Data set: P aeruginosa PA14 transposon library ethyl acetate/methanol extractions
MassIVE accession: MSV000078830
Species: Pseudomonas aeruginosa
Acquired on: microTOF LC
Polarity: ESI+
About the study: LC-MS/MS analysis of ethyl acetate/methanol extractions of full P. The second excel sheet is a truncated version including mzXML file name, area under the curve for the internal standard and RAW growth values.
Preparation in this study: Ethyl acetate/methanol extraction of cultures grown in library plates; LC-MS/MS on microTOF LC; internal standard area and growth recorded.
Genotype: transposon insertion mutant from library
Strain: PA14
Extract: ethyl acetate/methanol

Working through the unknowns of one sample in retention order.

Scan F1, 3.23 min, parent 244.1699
71.0583 5
130.0762 5
158.0669 3
159.0671 43
160.0706 4
172.0754 4 C11H10NO+
173.0783 6
175.0648 7
182.0830 4
184.0730 10
186.0565 8
242.1613 3
244.1696 100 C16H22NO+ (precursor)
Interpretation: Likely HHQ, CCCCCCCc1cc(=O)c2ccccc2[nH]1 (C16H21NO, [M+H]+). Likely class: Quinolines and derivatives.
Structure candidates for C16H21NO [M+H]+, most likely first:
  0.80 HHQ, CCCCCCCc1cc(=O)c2ccccc2[nH]1
  0.20 something else

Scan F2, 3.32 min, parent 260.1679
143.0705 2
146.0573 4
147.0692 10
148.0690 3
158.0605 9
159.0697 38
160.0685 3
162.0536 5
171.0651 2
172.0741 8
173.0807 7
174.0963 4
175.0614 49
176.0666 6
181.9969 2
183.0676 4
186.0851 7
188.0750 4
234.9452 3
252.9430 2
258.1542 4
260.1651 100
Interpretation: Probably not a sample metabolite as such: calcium adduct ion, CaC15H26N+.

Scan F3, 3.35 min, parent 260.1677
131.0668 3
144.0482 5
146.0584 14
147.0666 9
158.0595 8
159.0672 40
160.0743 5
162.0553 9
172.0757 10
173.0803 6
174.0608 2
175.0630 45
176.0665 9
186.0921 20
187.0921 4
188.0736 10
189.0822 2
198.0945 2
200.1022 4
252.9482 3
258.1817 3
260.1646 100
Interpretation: Probably not a sample metabolite as such: calcium adduct ion, CaC15H26N+.

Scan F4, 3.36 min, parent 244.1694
129.0461 5
139.0961 5
144.0864 5
158.0637 6
159.0675 51
160.0653 15
161.0701 4
163.0662 4
170.0580 6
172.0757 30 C11H10NO+
173.0803 5
175.9854 5
179.1023 5
185.0798 12
186.0549 5
196.0777 4
198.0821 5
199.0971 6
211.0996 4
212.1102 4
242.1566 10
244.1691 100 C16H22NO+ (precursor)
Interpretation: Likely formula C16H21NO ([M+H]+, ion C16H22NO+).

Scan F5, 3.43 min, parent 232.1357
120.0420 7
144.0511 8
146.0666 7
147.0648 8
149.0552 8
158.0625 26
159.0685 100
160.0761 30 C10H10NO+
162.0556 33 C9H8NO2+
163.0575 7
172.0734 20
173.0825 10
174.0958 10
175.0739 11 C11H11O2+
186.0907 16 C12H12NO+
190.1691 6
200.1140 8
202.0935 7
214.1100 10
228.1361 6
230.1526 14
232.1329 77 C14H18NO2+ (precursor)
Interpretation: Likely formula C14H17NO2 ([M+H]+, ion C14H18NO2+). Likely class: Quinolines and derivatives. This scan alone may not settle the call.
Structure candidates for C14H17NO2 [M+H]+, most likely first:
  0.45 1-hydroxy-2-pentylquinolin-4-one, CCCCCc1cc(=O)c2ccccc2n1O
  0.55 something else

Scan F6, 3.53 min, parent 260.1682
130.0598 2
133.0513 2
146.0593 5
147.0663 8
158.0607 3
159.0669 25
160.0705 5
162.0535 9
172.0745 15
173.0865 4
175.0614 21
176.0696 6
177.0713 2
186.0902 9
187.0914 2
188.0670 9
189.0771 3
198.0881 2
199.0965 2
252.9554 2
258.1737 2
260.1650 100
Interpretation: Probably not a sample metabolite as such: calcium adduct ion, CaC15H26N+.

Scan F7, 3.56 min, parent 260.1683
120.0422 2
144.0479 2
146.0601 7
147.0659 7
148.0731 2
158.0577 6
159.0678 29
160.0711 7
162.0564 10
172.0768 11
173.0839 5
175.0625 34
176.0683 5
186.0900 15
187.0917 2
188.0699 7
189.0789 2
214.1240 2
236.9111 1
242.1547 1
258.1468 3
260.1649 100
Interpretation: Probably not a sample metabolite as such: calcium adduct ion, CaC15H26N+.

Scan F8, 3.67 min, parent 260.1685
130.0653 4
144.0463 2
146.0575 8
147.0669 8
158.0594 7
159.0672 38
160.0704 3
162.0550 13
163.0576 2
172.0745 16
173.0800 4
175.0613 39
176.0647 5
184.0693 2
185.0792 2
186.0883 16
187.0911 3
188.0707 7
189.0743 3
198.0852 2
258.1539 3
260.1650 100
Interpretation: Probably not a sample metabolite as such: calcium adduct ion, CaC15H26N+.

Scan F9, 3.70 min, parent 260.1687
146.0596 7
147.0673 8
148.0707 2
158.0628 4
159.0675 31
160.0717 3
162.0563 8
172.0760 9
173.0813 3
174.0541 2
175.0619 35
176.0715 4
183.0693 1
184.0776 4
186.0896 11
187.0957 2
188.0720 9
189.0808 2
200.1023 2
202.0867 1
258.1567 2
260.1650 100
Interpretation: Probably not a sample metabolite as such: calcium adduct ion, CaC15H26N+.

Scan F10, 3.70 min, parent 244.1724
120.0436 3 C7H6NO+
130.0638 2 C9H8N+
146.0503 2
159.0671 48
160.0731 9
162.0546 2
168.0850 2
172.0759 20 C11H10NO+
173.0857 3
175.0715 2
184.0788 5
185.0844 4
186.0806 4
242.1530 6
244.1690 100 C16H22NO+ (precursor)
Interpretation: Tentative composition C16H22NO+. This scan alone may not settle the call.

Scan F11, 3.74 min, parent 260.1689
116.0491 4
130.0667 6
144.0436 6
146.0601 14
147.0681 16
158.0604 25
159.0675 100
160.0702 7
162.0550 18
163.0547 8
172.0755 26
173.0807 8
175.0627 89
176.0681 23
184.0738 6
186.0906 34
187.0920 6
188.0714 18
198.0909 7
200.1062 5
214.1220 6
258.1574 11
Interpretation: Probably not a sample metabolite as such: calcium adduct ion, CaC15H26N+.

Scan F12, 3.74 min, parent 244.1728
130.0642 2 C9H8N+
158.0591 5 C10H8NO+
159.0683 58
160.0728 10
172.0756 30 C11H10NO+
173.0781 5
175.0611 2
184.0753 12
185.0865 2
186.0966 3
242.1493 6
244.1696 100 C16H22NO+ (precursor)
Interpretation: Tentative composition C16H22NO+. This scan alone may not settle the call.

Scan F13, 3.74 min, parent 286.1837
120.0490 9
129.0674 9
133.0513 10
146.0589 10 C9H8NO+
158.0629 9
159.0687 98
162.0521 16
172.0764 18 C11H10NO+
174.0558 18 C10H8NO2+
175.0622 25
176.0609 10
183.0665 14
184.0790 26
185.0756 13
186.0873 23
188.0629 12
198.0896 41 C13H12NO+
199.0958 12
202.0901 9
226.1166 11
255.1658 8
270.1844 100
Interpretation: Likely formula C18H23NO2 ([M+H]+, ion C18H24NO2+).
Structure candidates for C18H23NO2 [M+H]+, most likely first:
  0.15 CCCCCC=CCc1c(C)c(O)c2ccccc2[n+]1[O-]
  0.03 1-hydroxy-2-(non-1-en-1-yl)quinolin-4-one, CCCCCCCC=Cc1cc(=O)c2ccccc2n1O
  0.82 something else

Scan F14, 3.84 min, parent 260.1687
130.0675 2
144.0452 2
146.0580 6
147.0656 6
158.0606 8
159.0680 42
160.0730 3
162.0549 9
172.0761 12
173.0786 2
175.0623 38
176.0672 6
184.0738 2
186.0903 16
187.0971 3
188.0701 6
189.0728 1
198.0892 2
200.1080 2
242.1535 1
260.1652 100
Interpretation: Probably not a sample metabolite as such: calcium adduct ion, CaC15H26N+.

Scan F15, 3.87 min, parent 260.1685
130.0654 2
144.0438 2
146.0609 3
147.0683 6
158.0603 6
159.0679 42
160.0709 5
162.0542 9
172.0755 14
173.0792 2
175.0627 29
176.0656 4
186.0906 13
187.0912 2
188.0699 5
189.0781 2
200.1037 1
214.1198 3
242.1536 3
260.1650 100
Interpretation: Probably not a sample metabolite as such: calcium adduct ion, CaC15H26N+.
